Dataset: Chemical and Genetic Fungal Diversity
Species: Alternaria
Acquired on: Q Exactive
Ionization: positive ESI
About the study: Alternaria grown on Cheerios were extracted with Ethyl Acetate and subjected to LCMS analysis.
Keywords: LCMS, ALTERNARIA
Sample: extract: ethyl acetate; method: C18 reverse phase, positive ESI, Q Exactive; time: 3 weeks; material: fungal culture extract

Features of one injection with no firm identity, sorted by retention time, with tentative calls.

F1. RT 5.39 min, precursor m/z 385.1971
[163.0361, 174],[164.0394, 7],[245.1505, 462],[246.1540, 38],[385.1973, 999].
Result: Ion C21H30NaO5+, likely [M+Na]+ of C21H30O5; structure open. Confidence 0.72.
Annotated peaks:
- 385.1973 C21H30NaO5+ (precursor)
- 245.1505 C14H22NaO2+
- 163.0361 C7H8NaO3+
Ranked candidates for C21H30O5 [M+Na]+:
- Talarolutin A, CC1CC(=O)C2=C(O1)OC1(C)CCC3C(C)(C)C(O)CC(=O)C3(C)C1C2 (0.06)
- CC1CC(=O)C2=C(O1)OC1(C)CCC3(O)C(C)(C)CCC(=O)C3(C)C1C2 (0.04)
- something else (0.90)

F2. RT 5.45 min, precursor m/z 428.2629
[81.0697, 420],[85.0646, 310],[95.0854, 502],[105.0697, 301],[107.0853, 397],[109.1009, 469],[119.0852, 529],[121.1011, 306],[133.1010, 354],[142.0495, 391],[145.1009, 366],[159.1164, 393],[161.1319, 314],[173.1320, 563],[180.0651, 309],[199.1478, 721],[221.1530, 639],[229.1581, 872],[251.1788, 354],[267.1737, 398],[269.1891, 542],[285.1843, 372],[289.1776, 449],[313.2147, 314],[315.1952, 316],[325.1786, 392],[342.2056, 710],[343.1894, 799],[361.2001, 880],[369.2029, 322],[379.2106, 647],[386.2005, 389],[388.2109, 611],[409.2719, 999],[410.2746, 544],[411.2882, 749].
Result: Composition C22H38NO7+; not identified further. A better scan would help confirm this. Confidence 0.91.
Annotated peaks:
- 379.2106 C21H31O6+ loss of CH7NO
- 361.2001 C21H29O5+ loss of CH9NO2
- 343.1894 C21H27O4+ loss of CH11NO3
- 342.2056 C21H28NO3+ loss of CH10O4
- 325.1786 C21H25O3+
- 315.1952 C20H27O3+
- 313.2147 C21H29O2+
- 285.1843 C19H25O2+
- 269.1891 C19H25O+
- 267.1737 C19H23O+
- 251.1788 C19H23+
- 229.1581 C16H21O+
- 221.1530 C14H21O2+
- 199.1478 C15H19+
- 180.0651 C9H10NO3+
- 173.1320 C13H17+
- 161.1319 C12H17+
- 159.1164 C12H15+
- 145.1009 C11H13+
- 133.1010 C10H13+
- 119.0852 C9H11+
- 109.1009 C8H13+
- 107.0853 C8H11+
- 105.0697 C8H9+
- 95.0854 C7H11+
- 85.0646 C5H9O+
- 81.0697 C6H9+

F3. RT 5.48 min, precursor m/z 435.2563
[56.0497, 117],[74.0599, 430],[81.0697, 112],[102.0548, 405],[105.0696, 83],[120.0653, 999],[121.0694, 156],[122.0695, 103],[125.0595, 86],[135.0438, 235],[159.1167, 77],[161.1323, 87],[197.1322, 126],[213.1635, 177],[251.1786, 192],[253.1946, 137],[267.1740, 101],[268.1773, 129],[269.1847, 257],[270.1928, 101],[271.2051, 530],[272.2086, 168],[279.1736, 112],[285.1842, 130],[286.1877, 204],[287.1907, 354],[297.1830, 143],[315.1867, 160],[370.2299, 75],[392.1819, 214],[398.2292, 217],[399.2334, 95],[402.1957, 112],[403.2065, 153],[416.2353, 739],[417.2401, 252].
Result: Tentative composition C24H36NO6+. The selected precursor is its M+1 isotope peak. Confidence 0.51.

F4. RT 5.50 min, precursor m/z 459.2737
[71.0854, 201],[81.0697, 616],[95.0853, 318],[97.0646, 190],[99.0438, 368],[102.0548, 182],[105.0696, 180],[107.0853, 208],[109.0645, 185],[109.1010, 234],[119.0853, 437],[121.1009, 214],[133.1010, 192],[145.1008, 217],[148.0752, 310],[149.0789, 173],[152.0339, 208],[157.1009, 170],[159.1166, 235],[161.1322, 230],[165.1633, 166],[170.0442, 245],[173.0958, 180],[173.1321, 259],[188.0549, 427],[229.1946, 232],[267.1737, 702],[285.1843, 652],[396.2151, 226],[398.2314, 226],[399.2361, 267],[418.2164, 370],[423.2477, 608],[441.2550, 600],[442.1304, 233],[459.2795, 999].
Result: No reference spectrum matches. No confident formula. Low-mass fragments fit 173.1321 C13H17+, 165.1633 C12H21+, 161.1322 C12H17+, 159.1166 C12H15+, 157.1009 C12H13+, 145.1008 C11H13+, 133.1010 C10H13+, 119.0853 C9H11+, 109.1010 C8H13+, 109.0645 C7H9O+, 107.0853 C8H11+, 105.0696 C8H9+, 102.0548 C4H8NO2+, 99.0438 C5H7O2+, 97.0646 C6H9O+, 95.0853 C7H11+, 81.0697 C6H9+, 71.0854 C5H11+.

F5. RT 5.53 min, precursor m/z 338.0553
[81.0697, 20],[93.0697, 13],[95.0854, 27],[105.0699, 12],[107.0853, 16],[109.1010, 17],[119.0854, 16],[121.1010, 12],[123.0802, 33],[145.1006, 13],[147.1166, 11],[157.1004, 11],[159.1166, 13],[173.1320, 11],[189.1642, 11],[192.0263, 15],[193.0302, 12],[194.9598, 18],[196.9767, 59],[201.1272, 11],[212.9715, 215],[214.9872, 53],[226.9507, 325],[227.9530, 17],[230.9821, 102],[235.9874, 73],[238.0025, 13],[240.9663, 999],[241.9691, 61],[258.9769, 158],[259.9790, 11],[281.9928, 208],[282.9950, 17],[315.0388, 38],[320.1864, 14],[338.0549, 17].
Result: Reads as inorganic or metal-containing ion. Confidence 0.80.

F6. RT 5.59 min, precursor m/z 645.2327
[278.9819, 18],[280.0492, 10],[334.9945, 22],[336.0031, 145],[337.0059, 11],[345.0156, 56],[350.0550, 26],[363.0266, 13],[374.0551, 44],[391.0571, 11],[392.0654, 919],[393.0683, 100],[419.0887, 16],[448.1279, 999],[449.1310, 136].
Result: Tentative composition C33H39O13+. The selected precursor is its M+2 isotope peak.

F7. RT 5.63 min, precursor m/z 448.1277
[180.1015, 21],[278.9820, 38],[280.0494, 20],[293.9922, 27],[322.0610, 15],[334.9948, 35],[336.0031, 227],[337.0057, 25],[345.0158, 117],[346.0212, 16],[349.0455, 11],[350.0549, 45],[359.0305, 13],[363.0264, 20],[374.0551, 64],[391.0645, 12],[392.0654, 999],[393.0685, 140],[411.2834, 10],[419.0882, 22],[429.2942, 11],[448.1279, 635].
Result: Reads as metal adduct ion. Confidence 0.50.

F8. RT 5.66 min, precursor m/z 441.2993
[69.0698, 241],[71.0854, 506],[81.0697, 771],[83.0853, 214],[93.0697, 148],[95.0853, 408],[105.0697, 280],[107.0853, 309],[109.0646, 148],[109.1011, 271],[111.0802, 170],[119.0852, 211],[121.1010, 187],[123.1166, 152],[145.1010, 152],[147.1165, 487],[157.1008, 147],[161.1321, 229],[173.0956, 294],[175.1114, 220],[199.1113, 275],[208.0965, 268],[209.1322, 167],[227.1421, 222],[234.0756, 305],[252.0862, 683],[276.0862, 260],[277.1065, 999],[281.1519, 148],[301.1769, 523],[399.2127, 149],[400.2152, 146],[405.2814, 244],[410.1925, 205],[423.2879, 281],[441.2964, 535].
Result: Tentative composition C28H41O4+. Confidence 0.57.
Annotated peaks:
- 441.2964 C28H41O4+ (precursor)
- 423.2879 C28H39O3+ loss of H2O
- 227.1421 C16H19O+
- 209.1322 C16H17+
- 199.1113 C14H15O+
- 175.1114 C12H15O+
- 173.0956 C12H13O+
- 161.1321 C12H17+
- 157.1008 C12H13+
- 147.1165 C11H15+
- 145.1010 C11H13+
- 123.1166 C9H15+
- 119.0852 C9H11+
- 111.0802 C7H11O+
- 109.1011 C8H13+
- 109.0646 C7H9O+
- 107.0853 C8H11+
- 105.0697 C8H9+
- 95.0853 C7H11+
- 93.0697 C7H9+
- 83.0853 C6H11+
- 81.0697 C6H9+
- 71.0854 C5H11+
- 69.0698 C5H9+

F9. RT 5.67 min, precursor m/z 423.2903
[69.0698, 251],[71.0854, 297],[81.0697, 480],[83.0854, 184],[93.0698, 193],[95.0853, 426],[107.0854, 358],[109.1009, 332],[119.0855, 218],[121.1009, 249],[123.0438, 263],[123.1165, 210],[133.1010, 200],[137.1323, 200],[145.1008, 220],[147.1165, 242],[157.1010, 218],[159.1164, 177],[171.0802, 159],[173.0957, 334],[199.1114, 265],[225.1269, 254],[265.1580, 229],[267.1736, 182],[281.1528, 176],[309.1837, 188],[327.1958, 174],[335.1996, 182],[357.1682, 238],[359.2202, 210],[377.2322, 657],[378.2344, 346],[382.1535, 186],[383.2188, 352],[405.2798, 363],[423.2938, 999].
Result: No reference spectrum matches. No confident formula. Mass differences fit H2O to 405.2798. Low-mass fragments fit 159.1164 C12H15+, 157.1010 C12H13+, 147.1165 C11H15+, 145.1008 C11H13+, 137.1323 C10H17+, 133.1010 C10H13+, 123.1165 C9H15+, 123.0438 C7H7O2+, 119.0855 C9H11+, 109.1009 C8H13+, 107.0854 C8H11+, 95.0853 C7H11+, 93.0698 C7H9+, 83.0854 C6H11+, 81.0697 C6H9+, 71.0854 C5H11+, 69.0698 C5H9+.

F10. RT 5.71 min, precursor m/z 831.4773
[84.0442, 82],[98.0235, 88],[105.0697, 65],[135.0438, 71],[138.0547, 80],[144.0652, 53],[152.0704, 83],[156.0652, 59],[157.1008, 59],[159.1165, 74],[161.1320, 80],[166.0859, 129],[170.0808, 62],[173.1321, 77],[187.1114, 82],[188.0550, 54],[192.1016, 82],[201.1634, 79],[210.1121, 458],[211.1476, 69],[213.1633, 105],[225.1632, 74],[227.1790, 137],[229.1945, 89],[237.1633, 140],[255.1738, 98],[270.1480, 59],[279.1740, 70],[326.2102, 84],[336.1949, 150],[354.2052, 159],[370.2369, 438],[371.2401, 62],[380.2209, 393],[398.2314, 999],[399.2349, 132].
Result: Tentative composition C48H67N2O10+. Confidence 0.60.
Annotated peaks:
- 398.2314 C24H32NO4+
- 380.2209 C24H30NO3+
- 370.2369 C23H32NO3+
- 354.2052 C22H28NO3+
- 336.1949 C22H26NO2+
- 326.2102 C21H28NO2+
- 279.1740 C20H23O+
- 270.1480 C17H20NO2+
- 255.1738 C18H23O+
- 237.1633 C18H21+
- 229.1945 C17H25+
- 227.1790 C17H23+
- 225.1632 C17H21+
- 213.1633 C16H21+
- 211.1476 C16H19+
- 210.1121 C11H16NO3+
- 201.1634 C15H21+
- 192.1016 C11H14NO2+
- 188.0550 C7H10NO5+
- 187.1114 C13H15O+
- 173.1321 C13H17+
- 170.0808 C8H12NO3+
- 166.0859 C9H12NO2+
- 161.1320 C12H17+
- 159.1165 C12H15+
- 157.1008 C12H13+
- 156.0652 C7H10NO3+
- 152.0704 C8H10NO2+
- 144.0652 C6H10NO3+
- 138.0547 C7H8NO2+
- 135.0438 C8H7O2+
- 105.0697 C8H9+
- 98.0235 C4H4NO2+
- 84.0442 C4H6NO+

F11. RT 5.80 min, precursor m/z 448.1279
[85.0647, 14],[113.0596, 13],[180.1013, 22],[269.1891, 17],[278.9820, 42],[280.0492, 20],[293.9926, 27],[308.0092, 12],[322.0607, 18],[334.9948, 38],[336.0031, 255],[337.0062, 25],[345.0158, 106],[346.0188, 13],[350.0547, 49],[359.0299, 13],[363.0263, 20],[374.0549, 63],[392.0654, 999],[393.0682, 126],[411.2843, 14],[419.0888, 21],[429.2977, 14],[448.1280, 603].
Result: Reads as metal adduct ion. Confidence 0.50.

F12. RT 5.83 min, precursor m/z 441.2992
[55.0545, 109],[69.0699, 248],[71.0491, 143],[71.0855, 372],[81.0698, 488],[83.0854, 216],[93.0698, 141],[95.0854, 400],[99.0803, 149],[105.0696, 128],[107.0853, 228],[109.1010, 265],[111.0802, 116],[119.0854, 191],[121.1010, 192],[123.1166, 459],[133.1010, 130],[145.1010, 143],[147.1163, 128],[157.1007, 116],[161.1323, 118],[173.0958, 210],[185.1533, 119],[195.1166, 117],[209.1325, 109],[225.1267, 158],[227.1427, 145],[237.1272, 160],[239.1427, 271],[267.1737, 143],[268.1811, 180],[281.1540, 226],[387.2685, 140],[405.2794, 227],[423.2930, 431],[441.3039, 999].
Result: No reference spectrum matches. No confident formula. Mass differences fit 2 H2O to 405.2794, 3 H2O to 387.2685. Low-mass fragments fit 161.1323 C12H17+, 157.1007 C12H13+, 147.1163 C11H15+, 145.1010 C11H13+, 133.1010 C10H13+, 123.1166 C9H15+, 119.0854 C9H11+, 111.0802 C7H11O+, 109.1010 C8H13+, 107.0853 C8H11+, 105.0696 C8H9+, 99.0803 C6H11O+, 95.0854 C7H11+, 93.0698 C7H9+, 83.0854 C6H11+, 81.0698 C6H9+, 71.0855 C5H11+, 71.0491 C4H7O+, 69.0699 C5H9+, 55.0545 C4H7+.

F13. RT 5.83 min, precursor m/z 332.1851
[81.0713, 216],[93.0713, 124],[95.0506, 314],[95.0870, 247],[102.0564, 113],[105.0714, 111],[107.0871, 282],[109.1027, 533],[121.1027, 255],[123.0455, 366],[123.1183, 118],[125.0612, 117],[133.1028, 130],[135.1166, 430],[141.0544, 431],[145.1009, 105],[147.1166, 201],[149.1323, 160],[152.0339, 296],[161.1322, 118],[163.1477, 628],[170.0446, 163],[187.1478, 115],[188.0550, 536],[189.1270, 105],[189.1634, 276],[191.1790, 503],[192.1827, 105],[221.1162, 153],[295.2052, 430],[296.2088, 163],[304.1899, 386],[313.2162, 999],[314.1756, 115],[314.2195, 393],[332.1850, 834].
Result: Composition C19H26NO4+; not identified further. A better scan would help confirm this.

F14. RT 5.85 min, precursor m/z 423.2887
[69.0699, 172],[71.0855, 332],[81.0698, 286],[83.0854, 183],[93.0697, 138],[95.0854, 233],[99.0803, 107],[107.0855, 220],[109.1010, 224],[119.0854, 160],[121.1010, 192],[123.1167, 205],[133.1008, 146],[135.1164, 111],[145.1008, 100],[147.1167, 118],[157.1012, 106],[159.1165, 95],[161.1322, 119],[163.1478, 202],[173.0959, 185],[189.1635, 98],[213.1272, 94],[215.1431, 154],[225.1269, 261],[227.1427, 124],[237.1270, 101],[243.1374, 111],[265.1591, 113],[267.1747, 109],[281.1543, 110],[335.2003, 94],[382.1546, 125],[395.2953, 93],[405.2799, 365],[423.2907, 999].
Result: Composition C28H39O3+; not identified further. Confidence 0.99.
Annotated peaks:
- 423.2907 C28H39O3+ (precursor)
- 335.2003 C23H27O2+ loss of C5H12O
- 267.1747 C19H23O+
- 265.1591 C19H21O+
- 243.1374 C16H19O2+
- 237.1270 C17H17O+
- 227.1427 C16H19O+
- 225.1269 C16H17O+
- 215.1431 C15H19O+
- 213.1272 C15H17O+
- 189.1635 C14H21+
- 173.0959 C12H13O+
- 163.1478 C12H19+
- 161.1322 C12H17+
- 159.1165 C12H15+
- 157.1012 C12H13+
- 147.1167 C11H15+
- 145.1008 C11H13+
- 135.1164 C10H15+
- 133.1008 C10H13+
- 123.1167 C9H15+
- 119.0854 C9H11+
- 109.1010 C8H13+
- 107.0855 C8H11+
- 99.0803 C6H11O+
- 95.0854 C7H11+
- 93.0697 C7H9+
- 83.0854 C6H11+
- 81.0698 C6H9+
- 71.0855 C5H11+
- 69.0699 C5H9+

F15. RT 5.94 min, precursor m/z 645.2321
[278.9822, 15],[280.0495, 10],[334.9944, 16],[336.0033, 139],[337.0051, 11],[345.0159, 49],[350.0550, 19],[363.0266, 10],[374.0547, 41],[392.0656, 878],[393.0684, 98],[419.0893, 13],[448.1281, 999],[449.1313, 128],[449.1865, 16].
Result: Tentative composition C33H39O13+. The selected precursor is its M+2 isotope peak.

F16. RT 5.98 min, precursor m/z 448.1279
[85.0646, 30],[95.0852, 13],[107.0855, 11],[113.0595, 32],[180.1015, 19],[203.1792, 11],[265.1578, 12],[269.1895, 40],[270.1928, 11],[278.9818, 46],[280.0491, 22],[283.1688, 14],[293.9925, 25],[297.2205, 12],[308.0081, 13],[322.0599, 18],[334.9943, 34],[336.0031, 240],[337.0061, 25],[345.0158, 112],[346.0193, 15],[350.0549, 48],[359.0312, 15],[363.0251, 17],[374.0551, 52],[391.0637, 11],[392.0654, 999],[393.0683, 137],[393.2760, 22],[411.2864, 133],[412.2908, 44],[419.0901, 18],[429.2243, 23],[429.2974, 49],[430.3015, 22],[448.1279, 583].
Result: Reads as metal adduct ion. Confidence 0.50.
